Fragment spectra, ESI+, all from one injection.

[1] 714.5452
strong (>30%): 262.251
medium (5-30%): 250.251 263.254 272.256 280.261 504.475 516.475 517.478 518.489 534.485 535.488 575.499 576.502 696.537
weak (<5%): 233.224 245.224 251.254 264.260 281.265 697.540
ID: A weak lead: HexCer 34:2;O3, C40H75NO9, [M+H]+. (p = 0.54). RT = 9.9 min.
Assigned peaks: m/z 233.224 C17H29+; m/z 245.224 C18H29+; m/z 250.251 C17H32N+; m/z 262.251 C18H32N+; m/z 272.256 C16H34NO2+; m/z 280.261 C18H34NO+; m/z 504.475 C33H62NO2+; m/z 516.475 C34H62NO2+; m/z 518.489 C34H64NO2+; m/z 534.485 C34H64NO3+; m/z 575.499 C37H67O4+; m/z 696.537 C40H74NO8+ loss of H2O

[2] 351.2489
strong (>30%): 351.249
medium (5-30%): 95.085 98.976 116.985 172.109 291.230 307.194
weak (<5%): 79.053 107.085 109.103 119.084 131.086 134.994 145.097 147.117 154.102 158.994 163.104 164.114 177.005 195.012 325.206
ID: Neutral losses: C2H4O2 to 291.230. Low-mass fragments fit 147.117 C11H15+, 131.086 C10H11+, 109.103 C8H13+. RT = 7.6 min

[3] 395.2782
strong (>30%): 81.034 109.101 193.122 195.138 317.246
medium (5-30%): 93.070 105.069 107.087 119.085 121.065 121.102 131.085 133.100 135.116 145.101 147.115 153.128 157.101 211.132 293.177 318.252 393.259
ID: Best ion formula, uncertain: C23H39O5+. (p = 0.78). RT = 7.3 min.
Assigned peaks: m/z 81.034 C5H5O+; m/z 93.070 C7H9+; m/z 105.069 C8H9+; m/z 107.087 C8H11+; m/z 109.101 C8H13+; m/z 119.085 C9H11+; m/z 121.065 C8H9O+; m/z 121.102 C9H13+; m/z 131.085 C10H11+; m/z 133.100 C10H13+; m/z 135.116 C10H15+; m/z 145.101 C11H13+; m/z 147.115 C11H15+; m/z 153.128 C10H17O+; m/z 157.101 C12H13+; m/z 193.122 C12H17O2+; m/z 195.138 C12H19O2+; m/z 211.132 C12H19O3+; m/z 293.177 C17H25O4+; m/z 317.246 C21H33O2+ loss of C2H6O3

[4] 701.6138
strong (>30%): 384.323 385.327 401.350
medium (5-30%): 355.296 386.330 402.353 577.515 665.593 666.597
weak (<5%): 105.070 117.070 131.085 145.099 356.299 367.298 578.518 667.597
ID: Best ion formula, uncertain: C44H81N2O4+. Class: Fatty Acyls. (p = 0.67). RT = 9.6 min.
Structure candidates for C44H80N2O4 [M+H]+, most likely first: CCCCCCC(O)CCCCCCCCCCC(=O)NCc1cccc(CNC(=O)CCCCCCCCCCC(O)CCCCCC)c1: 0.28; CCCCCCC(O)CCCCCCCCCCC(=O)NCc1ccc(CNC(=O)CCCCCCCCCCC(O)CCCCCC)cc1: 0.17; CCCCCCCC(O)CCCCCCCCCC(=O)NCc1cccc(CNC(=O)CCCCCCCCCC(O)CCCCCCC)c1: 0.03; other: 0.52
Assigned peaks: m/z 105.070 C8H9+; m/z 577.515 C37H69O4+; m/z 665.593 C44H77N2O2+ loss of 2 H2O

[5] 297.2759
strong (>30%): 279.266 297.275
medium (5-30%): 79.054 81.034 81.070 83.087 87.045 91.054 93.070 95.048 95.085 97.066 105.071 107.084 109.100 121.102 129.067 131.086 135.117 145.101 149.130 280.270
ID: Neutral losses: H2O to 279.266. Tentative formulas, best first: C19H37O2+ 0.89. Top candidate: [M+H]+ of C19H36O2. If C19H37O2+: main product ions: 279.266 C19H35O+, 135.117 C10H15+, 121.102 C9H13+, 109.100 C8H13+, 107.084 C8H11+, 105.071 C8H9+, 97.066 C6H9O+, 95.085 C7H11+, 95.048 C6H7O+, 93.070 C7H9+, 91.054 C7H7+, 87.045 C4H7O2+, 83.087 C6H11+, 81.070 C6H9+, 81.034 C5H5O+, 79.054 C6H7+. RT = 9.0 min

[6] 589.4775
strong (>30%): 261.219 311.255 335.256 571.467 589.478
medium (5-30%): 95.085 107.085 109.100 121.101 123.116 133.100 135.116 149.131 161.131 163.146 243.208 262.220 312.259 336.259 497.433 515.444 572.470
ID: Ion C37H65O5+, likely [M+H]+ of C37H64O5; structure open. A better scan would help confirm this. (p = 0.88). RT = 9.8 min.
Assigned peaks: m/z 95.085 C7H11+; m/z 107.085 C8H11+; m/z 109.100 C8H13+; m/z 121.101 C9H13+; m/z 123.116 C9H15+; m/z 133.100 C10H13+; m/z 135.116 C10H15+; m/z 149.131 C11H17+; m/z 161.131 C12H17+; m/z 243.208 C18H27+; m/z 261.219 C18H29O+; m/z 311.255 C19H35O3+; m/z 335.256 C21H35O3+; m/z 497.433 C34H57O2+ loss of C3H8O3; m/z 515.444 C34H59O3+ loss of C3H6O2; m/z 571.467 C37H63O4+ loss of H2O; m/z 589.478 C37H65O5+ precursor

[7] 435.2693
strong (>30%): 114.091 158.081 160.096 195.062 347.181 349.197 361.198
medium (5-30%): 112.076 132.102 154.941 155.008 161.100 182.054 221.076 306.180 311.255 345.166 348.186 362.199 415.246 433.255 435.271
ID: Best ion formula, uncertain: C23H40NaO6+. A better scan would help confirm this. RT = 7.2 min

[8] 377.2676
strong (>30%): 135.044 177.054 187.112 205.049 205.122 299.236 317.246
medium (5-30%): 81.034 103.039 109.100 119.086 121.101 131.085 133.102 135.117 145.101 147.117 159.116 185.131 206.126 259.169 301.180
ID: Best ion formula, uncertain: C23H37O4+. (p = 0.69). RT = 7.4 min.
Assigned peaks: m/z 81.034 C5H5O+; m/z 103.039 C4H7O3+; m/z 109.100 C8H13+; m/z 119.086 C9H11+; m/z 121.101 C9H13+; m/z 131.085 C10H11+; m/z 133.102 C10H13+; m/z 135.044 C8H7O2+; m/z 135.117 C10H15+; m/z 145.101 C11H13+; m/z 147.117 C11H15+; m/z 159.116 C12H15+; m/z 177.054 C10H9O3+; m/z 185.131 C14H17+; m/z 187.112 C13H15O+; m/z 205.122 C13H17O2+; m/z 259.169 C17H23O2+; m/z 299.236 C21H31O+ loss of C2H6O3; m/z 317.246 C21H33O2+ loss of C2H4O2

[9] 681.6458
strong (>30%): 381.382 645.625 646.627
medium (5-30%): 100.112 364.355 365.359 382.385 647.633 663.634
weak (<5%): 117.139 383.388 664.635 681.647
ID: Tentatively CCCCCCC(O)CCCCCCCCCCC(=O)NCCCCCCNC(=O)CCCCCCCCCCC(O)CCCCCC or a related isomer (C42H84N2O4, [M+H]+). (p = 0.51). RT = 9.6 min.
Structure candidates for C42H84N2O4 [M+H]+, most likely first: CCCCCCC(O)CCCCCCCCCCC(=O)NCCCCCCNC(=O)CCCCCCCCCCC(O)CCCCCC: 0.51; CCCCCCCCC(O)CCCCCCCCC(=O)NCCCCCCNC(=O)CCCCCCCCC(O)CCCCCCCC: 0.04; other: 0.45
Assigned peaks: m/z 100.112 C6H14N+; m/z 364.355 C24H46NO+; m/z 381.382 C24H49N2O+; m/z 645.625 C42H81N2O2+ loss of 2 H2O; m/z 663.634 C42H83N2O3+ loss of H2O; m/z 681.647 C42H85N2O4+ precursor

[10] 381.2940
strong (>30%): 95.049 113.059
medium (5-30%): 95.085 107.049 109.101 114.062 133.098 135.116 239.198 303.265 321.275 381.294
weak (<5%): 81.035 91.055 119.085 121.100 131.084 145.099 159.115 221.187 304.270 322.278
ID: Ion C21H42NaO4+, likely [M+Na]+ of C21H42O4; structure open. Another ion of the same compound would help confirm this. (p = 0.85). RT = 8.8 min.
Assigned peaks: m/z 95.049 C6H7O+; m/z 95.085 C7H11+; m/z 109.101 C8H13+; m/z 119.085 C9H11+; m/z 239.198 C13H28NaO2+; m/z 303.265 C19H36NaO+ loss of C2H6O3; m/z 321.275 C19H38NaO2+ loss of C2H4O2; m/z 381.294 C21H42NaO4+ precursor

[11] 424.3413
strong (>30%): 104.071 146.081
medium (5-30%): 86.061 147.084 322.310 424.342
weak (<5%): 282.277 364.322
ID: Ion formula C25H46NO4+; adduct and structure open. A better scan would help confirm this. (p = 0.94). RT = 7.2 min.
Assigned peaks: m/z 86.061 C4H8NO+; m/z 104.071 C4H10NO2+; m/z 146.081 C6H12NO3+; m/z 282.277 C18H36NO+; m/z 322.310 C21H40NO+; m/z 424.342 C25H46NO4+ precursor

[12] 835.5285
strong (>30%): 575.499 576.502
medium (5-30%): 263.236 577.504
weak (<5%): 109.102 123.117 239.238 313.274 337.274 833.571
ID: A weak lead: PI 34:2, C43H79O13P, [M+H]+. (p = 0.62). RT = 9.9 min.
Assigned peaks: m/z 239.238 C16H31O+; m/z 263.236 C18H31O+; m/z 313.274 C19H37O3+

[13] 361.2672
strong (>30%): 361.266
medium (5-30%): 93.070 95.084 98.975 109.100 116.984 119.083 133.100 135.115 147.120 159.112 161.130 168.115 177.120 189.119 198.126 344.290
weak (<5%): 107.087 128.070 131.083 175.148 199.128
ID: Low-mass fragments fit 107.087 C8H11+, 93.070 C7H9+. RT = 8.1 min

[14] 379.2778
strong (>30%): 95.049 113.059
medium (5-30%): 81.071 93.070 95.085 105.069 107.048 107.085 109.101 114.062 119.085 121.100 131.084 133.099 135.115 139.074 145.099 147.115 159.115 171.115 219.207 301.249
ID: Ion C21H40NaO4+, likely [M+Na]+ of C21H40O4; structure open. Another ion of the same compound would help confirm this. (p = 0.85). RT = 8.4 min.
Assigned peaks: m/z 81.071 C6H9+; m/z 93.070 C7H9+; m/z 95.049 C6H7O+; m/z 95.085 C7H11+; m/z 109.101 C8H13+; m/z 301.249 C19H34NaO+ loss of C2H6O3

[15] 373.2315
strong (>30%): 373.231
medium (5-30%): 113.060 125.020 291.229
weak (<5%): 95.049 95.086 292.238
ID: Ion C21H34NaO4+, likely [M+Na]+ of C21H34O4; structure open. (p = 0.80). RT = 7.9 min.
Assigned peaks: m/z 95.049 C6H7O+; m/z 95.086 C7H11+; m/z 113.060 C6H9O2+; m/z 125.020 C4H6NaO3+; m/z 373.231 C21H34NaO4+ precursor

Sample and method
Source given for the study: food metagenome
Mass spectrometer: maXis
Material: food
Method: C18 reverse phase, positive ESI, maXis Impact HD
Extract: ethanol-water
Study: GFOP - Food - Plate1-26;28
